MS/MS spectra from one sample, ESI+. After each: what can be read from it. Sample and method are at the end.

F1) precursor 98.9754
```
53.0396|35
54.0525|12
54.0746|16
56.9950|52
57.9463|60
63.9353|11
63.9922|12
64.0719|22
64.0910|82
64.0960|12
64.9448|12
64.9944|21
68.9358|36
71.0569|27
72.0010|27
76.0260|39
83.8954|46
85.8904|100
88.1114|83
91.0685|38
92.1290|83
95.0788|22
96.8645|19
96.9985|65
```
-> No confident match or formula. Elutes at 8.1 min. Energy setting: 15.

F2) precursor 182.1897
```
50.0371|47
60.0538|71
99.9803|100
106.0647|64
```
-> Best ion formula, uncertain: C12H24N+. This scan alone may not settle the call. Much of the strong signal is not assigned to this ion. Elutes at 8.1 min. Energy setting: 15.

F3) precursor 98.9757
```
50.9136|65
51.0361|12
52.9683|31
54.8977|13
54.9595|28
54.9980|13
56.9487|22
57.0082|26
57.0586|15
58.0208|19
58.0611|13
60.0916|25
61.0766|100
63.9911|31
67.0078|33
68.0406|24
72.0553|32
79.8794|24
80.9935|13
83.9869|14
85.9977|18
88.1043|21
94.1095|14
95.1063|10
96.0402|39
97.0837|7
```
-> Reads as inorganic or metal-containing ion. This scan alone may not settle the call. Elutes at 8.2 min. Energy setting: 15.

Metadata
Acquired on: Waters SYNAPT G2-S
